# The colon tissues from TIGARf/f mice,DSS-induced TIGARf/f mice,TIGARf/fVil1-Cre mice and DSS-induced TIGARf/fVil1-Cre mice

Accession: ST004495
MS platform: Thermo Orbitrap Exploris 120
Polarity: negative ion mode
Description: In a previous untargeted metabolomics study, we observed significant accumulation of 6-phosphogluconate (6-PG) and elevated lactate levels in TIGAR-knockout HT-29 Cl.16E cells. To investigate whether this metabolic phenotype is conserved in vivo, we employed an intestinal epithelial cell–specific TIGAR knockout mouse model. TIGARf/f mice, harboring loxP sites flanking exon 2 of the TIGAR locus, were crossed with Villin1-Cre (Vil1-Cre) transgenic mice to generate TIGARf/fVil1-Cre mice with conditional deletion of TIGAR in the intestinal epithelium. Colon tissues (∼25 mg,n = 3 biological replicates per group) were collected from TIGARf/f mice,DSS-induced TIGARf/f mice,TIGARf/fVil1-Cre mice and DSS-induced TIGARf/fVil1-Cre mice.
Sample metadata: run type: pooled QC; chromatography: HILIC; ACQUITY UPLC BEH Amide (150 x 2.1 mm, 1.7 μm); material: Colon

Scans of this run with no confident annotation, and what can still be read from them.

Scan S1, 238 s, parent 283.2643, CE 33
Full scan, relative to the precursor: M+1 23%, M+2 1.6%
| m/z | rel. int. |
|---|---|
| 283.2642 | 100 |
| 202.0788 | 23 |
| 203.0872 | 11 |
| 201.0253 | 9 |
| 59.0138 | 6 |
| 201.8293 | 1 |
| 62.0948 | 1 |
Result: Likely formula C18H36O2 ([M-H]-, ion C18H35O2-).

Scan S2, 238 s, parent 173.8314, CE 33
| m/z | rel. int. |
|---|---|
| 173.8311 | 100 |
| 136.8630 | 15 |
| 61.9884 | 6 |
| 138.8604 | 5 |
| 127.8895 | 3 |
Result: Likely inorganic or metal-containing ion.

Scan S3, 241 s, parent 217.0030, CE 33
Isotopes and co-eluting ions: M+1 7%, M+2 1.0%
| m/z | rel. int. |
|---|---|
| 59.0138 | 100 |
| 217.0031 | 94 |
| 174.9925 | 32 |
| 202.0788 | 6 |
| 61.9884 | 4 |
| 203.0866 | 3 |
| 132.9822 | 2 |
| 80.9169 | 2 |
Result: Mass differences fit C2H2O to 174.9925. Low-mass fragments fit 59.0138 C2H3O2-. No confident formula. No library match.

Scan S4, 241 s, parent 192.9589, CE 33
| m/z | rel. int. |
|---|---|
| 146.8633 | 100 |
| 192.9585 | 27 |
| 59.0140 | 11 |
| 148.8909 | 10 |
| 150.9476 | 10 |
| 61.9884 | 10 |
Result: Likely inorganic or metal-containing ion. The spectrum may be mixed.

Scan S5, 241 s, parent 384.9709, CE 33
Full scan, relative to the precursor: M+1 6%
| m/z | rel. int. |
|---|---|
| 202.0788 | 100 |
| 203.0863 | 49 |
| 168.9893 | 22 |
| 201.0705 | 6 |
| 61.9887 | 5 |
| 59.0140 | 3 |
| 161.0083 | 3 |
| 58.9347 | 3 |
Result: Tentative formulas, best first: C16H11Cl2O5S-, score 0.22. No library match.

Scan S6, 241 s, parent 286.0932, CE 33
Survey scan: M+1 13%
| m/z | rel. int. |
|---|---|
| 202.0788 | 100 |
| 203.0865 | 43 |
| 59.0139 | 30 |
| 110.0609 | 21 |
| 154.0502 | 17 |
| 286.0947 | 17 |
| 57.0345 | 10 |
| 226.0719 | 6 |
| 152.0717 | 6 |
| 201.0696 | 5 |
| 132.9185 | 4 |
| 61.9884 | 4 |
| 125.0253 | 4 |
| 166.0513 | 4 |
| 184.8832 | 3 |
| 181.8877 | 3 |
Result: Ion formula probably C12H16NO7-. This spectrum alone may not be enough to confirm it. Some main peaks are unassigned, so the spectrum may be mixed.

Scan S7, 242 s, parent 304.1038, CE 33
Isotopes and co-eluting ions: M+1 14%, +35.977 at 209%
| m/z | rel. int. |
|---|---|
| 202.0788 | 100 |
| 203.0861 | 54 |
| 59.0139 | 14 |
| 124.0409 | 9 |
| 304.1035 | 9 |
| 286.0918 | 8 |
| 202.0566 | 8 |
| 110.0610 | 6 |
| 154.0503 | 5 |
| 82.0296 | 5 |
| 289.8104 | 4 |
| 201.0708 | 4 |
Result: Low-mass fragments fit 110.0610 C6H8NO-, 82.0296 C4H4NO-, 59.0139 C2H3O2-. No confident formula. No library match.

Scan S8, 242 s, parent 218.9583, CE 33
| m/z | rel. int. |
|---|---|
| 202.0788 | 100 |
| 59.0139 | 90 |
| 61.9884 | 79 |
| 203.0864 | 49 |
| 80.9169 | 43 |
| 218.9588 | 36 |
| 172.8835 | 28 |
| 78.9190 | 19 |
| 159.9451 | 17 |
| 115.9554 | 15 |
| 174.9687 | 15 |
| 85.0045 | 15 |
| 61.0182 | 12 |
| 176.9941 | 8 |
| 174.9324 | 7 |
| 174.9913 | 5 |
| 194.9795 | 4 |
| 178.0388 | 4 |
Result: No confident formula. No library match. The spectrum may be mixed.

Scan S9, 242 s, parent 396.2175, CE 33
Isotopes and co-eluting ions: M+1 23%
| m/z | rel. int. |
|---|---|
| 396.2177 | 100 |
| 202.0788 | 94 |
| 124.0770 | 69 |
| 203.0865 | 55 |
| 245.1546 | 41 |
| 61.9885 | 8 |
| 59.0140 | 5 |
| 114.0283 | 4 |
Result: Tentative formulas, best first: C24H30NO4-, score 0.86. If right, neutral C24H31NO4, [M-H]-. Assuming C24H30NO4-: main product ions: 245.1546 C16H21O2-, 124.0770 C7H10NO-, 59.0140 C2H3O2-. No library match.

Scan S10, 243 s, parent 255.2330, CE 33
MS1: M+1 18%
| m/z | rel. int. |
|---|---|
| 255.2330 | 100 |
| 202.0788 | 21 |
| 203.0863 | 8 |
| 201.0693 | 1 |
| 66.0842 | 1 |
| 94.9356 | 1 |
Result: Likely formula C16H32O2 ([M-H]-, ion C16H31O2-).

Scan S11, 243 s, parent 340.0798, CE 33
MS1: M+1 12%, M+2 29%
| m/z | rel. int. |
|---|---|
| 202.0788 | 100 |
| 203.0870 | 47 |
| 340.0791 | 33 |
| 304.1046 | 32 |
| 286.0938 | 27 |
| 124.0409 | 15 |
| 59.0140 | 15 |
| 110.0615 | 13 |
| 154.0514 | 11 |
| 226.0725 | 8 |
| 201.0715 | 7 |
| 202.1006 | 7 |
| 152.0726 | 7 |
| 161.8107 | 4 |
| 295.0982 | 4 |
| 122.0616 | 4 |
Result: Low-mass fragments fit 154.0514 C7H8NO3-, 110.0615 C6H8NO-, 59.0140 C2H3O2-. No confident formula. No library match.

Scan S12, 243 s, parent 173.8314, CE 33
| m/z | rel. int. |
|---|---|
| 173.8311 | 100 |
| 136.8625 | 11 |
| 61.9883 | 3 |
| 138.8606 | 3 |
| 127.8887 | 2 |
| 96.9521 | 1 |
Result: Likely inorganic or metal-containing ion.

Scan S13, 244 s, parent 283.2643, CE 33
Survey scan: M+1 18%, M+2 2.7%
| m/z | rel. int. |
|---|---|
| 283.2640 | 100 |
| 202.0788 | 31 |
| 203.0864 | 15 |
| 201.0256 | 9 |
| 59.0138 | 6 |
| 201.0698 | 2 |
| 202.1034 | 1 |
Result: Likely formula C18H36O2 ([M-H]-, ion C18H35O2-).

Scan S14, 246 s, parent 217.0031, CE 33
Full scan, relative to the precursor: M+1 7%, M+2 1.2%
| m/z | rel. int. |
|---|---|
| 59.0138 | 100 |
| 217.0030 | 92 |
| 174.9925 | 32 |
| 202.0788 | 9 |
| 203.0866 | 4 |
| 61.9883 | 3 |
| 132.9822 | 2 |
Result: Mass differences fit C2H2O to 174.9925. Low-mass fragments fit 59.0138 C2H3O2-. No confident formula. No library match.

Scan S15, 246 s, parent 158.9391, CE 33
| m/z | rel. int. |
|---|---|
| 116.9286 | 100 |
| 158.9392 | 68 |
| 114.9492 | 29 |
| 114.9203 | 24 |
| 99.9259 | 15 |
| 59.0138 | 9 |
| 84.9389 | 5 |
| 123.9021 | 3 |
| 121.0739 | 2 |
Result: Likely inorganic or metal-containing ion.

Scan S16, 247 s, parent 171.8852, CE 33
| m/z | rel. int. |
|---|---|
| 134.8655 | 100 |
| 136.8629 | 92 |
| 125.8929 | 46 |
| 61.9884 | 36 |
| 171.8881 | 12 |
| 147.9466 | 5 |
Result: Likely inorganic or metal-containing ion. The spectrum may be mixed.

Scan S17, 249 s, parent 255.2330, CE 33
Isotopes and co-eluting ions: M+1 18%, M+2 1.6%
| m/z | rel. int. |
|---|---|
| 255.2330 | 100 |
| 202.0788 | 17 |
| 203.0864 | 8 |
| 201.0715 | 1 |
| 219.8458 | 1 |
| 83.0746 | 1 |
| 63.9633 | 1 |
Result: Likely formula C16H32O2 ([M-H]-, ion C16H31O2-).

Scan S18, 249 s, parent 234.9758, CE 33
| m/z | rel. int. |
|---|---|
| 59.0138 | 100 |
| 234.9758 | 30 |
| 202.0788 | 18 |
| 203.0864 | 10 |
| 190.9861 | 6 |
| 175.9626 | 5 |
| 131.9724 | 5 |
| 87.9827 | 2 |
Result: Low-mass fragments fit 59.0138 C2H3O2-. Tentative formulas, best first: C6H4ClN2O6-, score 0.09. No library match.

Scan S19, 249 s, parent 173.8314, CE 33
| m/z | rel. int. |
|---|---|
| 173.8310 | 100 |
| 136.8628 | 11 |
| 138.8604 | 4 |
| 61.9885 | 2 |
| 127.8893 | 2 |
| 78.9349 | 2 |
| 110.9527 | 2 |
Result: Likely inorganic or metal-containing ion.

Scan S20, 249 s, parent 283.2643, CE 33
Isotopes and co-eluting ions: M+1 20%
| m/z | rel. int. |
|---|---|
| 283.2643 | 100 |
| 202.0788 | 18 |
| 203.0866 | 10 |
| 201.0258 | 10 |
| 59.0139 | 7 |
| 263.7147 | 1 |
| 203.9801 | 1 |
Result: Likely formula C18H36O2 ([M-H]-, ion C18H35O2-).

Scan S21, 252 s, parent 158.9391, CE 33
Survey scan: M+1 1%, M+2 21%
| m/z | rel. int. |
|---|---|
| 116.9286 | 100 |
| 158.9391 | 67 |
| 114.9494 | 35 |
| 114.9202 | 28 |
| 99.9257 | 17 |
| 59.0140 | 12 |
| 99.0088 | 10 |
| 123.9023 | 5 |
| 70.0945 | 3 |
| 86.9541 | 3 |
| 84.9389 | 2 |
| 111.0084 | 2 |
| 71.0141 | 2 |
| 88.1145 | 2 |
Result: Likely inorganic or metal-containing ion.

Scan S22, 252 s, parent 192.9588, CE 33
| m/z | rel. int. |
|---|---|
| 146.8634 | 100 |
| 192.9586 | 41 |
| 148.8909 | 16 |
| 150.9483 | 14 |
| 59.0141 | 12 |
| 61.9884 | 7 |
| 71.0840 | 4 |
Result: Likely inorganic or metal-containing ion. The spectrum may be mixed.

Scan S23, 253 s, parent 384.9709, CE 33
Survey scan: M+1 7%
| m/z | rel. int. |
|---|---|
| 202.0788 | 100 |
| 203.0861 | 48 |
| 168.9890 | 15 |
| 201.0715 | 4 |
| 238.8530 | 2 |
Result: Tentative formulas, best first: C16H11Cl2O5S-, score 0.16. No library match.

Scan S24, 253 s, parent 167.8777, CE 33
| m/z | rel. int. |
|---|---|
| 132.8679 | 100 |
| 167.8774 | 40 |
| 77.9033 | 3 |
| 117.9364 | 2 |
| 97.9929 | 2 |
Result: Likely inorganic or metal-containing ion. The spectrum may be mixed.

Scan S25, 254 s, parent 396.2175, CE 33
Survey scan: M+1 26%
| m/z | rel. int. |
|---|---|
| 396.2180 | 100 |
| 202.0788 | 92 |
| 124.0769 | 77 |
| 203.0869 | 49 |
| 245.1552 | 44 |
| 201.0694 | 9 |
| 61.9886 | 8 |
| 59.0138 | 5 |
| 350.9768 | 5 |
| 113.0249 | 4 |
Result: Tentative formulas, best first: C24H30NO4-, score 0.83. If right, neutral C24H31NO4, [M-H]-. Assuming C24H30NO4-: fragment formulas: 245.1552 C16H21O2-, 124.0769 C7H10NO-, 113.0249 C5H5O3-, 59.0138 C2H3O2-. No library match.
